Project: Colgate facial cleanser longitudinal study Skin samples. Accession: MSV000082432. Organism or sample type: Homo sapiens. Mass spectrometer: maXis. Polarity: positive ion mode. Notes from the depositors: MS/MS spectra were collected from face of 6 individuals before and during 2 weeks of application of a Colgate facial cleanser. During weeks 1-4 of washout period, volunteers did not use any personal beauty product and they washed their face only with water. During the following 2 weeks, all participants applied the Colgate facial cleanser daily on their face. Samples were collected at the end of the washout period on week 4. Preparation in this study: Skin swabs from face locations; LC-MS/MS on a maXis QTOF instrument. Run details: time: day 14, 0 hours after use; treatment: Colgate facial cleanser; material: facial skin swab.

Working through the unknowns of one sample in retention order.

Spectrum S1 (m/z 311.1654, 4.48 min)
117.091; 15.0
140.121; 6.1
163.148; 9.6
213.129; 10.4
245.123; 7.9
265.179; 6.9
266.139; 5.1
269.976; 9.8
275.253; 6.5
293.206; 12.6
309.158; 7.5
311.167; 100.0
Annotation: Tentative composition C15H28NaO3S+. Another ion of the same compound would help confirm this.

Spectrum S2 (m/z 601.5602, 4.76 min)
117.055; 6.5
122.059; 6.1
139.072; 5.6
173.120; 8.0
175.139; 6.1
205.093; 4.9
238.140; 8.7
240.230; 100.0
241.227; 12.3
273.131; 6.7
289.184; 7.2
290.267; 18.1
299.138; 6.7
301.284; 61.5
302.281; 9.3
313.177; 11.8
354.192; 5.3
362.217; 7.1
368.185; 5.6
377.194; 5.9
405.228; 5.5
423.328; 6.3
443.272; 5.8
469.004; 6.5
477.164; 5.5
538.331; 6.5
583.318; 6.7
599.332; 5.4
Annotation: Likely formula C17H36N2O2 ([2M+H]+, ion C34H73N4O4+). Another ion of the same compound would help confirm this. Confidence 0.76.
Fragment ions: 117.055 C5H9O3+; 122.059 C7H8NO+; 241.227 C14H29N2O+; 290.267 C16H36NO3+; 301.284 C17H37N2O2+

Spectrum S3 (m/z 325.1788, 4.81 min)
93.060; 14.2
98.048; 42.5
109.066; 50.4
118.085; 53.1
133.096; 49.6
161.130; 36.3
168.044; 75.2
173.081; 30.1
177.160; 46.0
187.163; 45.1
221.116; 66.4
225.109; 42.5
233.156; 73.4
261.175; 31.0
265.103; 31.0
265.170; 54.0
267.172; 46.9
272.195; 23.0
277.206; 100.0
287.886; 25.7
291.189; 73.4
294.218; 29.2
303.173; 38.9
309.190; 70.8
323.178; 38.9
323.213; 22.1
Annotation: Fragments with one fitting formula: 133.096 C5H13N2O2+, 118.085 C5H12NO2+. No confident formula. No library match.
